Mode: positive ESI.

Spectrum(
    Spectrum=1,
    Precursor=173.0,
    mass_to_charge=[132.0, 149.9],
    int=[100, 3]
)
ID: Reads as inorganic or metal-containing ion. Confidence 0.65. Elutes at 135 s. Collision energy 35.

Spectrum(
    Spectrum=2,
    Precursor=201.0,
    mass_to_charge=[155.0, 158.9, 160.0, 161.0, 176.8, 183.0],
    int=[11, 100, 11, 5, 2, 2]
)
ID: Reads as inorganic or metal-containing ion. Confidence 0.65. Elutes at 137 s. Collision energy 35.

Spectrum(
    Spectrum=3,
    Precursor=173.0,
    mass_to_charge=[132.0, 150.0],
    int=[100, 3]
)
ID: Reads as inorganic or metal-containing ion. Confidence 0.65. Elutes at 138 s. Collision energy 35.

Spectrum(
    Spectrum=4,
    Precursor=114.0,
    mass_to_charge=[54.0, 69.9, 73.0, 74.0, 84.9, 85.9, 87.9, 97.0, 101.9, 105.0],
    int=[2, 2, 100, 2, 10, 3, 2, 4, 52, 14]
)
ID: Reads as inorganic or metal-containing ion. Confidence 0.65. Elutes at 138 s. Collision energy 35.

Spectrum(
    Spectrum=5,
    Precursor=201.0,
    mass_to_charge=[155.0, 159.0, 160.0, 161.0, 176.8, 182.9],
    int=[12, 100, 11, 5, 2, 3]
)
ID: Reads as inorganic or metal-containing ion. Confidence 0.65. Elutes at 140 s. Collision energy 35.

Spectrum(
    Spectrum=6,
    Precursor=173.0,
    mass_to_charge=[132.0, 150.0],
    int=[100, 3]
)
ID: Reads as inorganic or metal-containing ion. Confidence 0.65. Elutes at 140 s. Collision energy 35.

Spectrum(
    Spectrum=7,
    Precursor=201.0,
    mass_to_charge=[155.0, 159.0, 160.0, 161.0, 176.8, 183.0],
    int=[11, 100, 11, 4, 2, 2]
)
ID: Reads as inorganic or metal-containing ion. This scan alone may not settle the call. Confidence 0.78. Elutes at 142 s. Collision energy 35.

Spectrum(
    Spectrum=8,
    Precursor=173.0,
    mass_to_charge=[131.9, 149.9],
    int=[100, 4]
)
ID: Reads as inorganic or metal-containing ion. Confidence 0.65. Elutes at 143 s. Collision energy 35.

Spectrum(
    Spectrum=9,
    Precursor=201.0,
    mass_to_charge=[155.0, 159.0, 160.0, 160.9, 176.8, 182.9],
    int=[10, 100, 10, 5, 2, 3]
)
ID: Reads as inorganic or metal-containing ion. This scan alone may not settle the call. Confidence 0.78. Elutes at 145 s. Collision energy 35.

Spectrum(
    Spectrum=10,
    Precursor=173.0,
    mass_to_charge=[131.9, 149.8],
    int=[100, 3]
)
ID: Reads as inorganic or metal-containing ion. Confidence 0.65. Elutes at 145 s. Collision energy 35.

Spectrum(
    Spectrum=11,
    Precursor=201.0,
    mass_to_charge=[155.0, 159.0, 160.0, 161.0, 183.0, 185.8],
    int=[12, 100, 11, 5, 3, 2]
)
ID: Reads as inorganic or metal-containing ion. This scan alone may not settle the call. Confidence 0.78. Elutes at 149 s. Collision energy 35.

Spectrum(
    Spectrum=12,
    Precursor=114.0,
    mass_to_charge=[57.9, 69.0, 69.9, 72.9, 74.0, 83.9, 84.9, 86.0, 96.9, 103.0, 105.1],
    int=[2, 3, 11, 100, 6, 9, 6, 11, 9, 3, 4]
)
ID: Reads as inorganic or metal-containing ion. Confidence 0.65. Elutes at 150 s. Collision energy 35.

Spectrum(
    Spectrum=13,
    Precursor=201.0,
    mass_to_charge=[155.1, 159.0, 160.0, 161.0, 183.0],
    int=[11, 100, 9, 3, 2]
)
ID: Reads as inorganic or metal-containing ion. This scan alone may not settle the call. Confidence 0.78. Elutes at 152 s. Collision energy 35.

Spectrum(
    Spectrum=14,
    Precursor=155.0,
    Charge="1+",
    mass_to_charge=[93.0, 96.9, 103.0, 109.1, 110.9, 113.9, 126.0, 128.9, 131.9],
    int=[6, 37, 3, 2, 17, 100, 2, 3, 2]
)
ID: Reads as inorganic or metal-containing ion. Confidence 0.65. Elutes at 153 s. Collision energy 35.

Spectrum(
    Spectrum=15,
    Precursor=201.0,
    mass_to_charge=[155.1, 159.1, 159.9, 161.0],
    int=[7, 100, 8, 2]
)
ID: Reads as inorganic or metal-containing ion. This scan alone may not settle the call. Confidence 0.78. Elutes at 154 s. Collision energy 35.

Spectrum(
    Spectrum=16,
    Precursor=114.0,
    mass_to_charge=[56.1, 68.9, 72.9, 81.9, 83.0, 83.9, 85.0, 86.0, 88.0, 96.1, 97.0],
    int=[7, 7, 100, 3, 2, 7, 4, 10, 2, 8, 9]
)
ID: Reads as inorganic or metal-containing ion. Confidence 0.65. Elutes at 155 s. Collision energy 35.

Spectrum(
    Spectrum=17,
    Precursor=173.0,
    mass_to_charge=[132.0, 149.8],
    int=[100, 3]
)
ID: Reads as inorganic or metal-containing ion. Confidence 0.65. Elutes at 155 s. Collision energy 35.

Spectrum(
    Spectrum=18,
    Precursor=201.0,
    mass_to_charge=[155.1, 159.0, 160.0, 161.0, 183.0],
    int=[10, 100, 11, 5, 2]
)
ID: Reads as inorganic or metal-containing ion. Confidence 0.65. Elutes at 157 s. Collision energy 35.

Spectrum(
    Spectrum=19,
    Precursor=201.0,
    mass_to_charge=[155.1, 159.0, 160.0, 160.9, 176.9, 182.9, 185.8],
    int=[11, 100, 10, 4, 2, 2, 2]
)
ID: Reads as inorganic or metal-containing ion. Confidence 0.65. Elutes at 159 s. Collision energy 35.

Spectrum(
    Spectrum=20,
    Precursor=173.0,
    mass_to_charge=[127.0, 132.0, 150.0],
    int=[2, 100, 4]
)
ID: Reads as inorganic or metal-containing ion. Confidence 0.65. Elutes at 160 s. Collision energy 35.

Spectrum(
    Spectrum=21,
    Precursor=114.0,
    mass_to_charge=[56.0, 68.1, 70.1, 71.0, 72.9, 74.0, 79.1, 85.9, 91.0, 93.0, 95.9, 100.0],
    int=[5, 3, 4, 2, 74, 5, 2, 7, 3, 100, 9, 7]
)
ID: Reads as inorganic or metal-containing ion. Confidence 0.65. Elutes at 160 s. Collision energy 35.

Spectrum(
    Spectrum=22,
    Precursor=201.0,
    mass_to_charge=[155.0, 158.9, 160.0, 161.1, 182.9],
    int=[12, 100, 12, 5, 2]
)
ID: Reads as inorganic or metal-containing ion. Confidence 0.65. Elutes at 161 s. Collision energy 35.

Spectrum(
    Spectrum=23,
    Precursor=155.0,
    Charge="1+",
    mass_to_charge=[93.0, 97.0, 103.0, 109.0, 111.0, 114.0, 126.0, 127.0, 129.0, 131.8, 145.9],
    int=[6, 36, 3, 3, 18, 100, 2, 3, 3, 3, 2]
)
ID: Reads as inorganic or metal-containing ion. Confidence 0.65. Elutes at 162 s. Collision energy 35.

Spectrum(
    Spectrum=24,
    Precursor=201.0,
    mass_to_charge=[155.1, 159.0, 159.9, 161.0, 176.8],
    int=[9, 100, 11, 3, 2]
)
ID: Reads as inorganic or metal-containing ion. Confidence 0.65. Elutes at 164 s. Collision energy 35.

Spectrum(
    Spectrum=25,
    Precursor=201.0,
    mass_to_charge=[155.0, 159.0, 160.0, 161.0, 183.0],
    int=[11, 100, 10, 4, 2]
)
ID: Reads as inorganic or metal-containing ion. This scan alone may not settle the call. Confidence 0.78. Elutes at 166 s. Collision energy 35.

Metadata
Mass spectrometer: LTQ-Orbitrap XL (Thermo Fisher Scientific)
Sample metadata: blank injection
Project: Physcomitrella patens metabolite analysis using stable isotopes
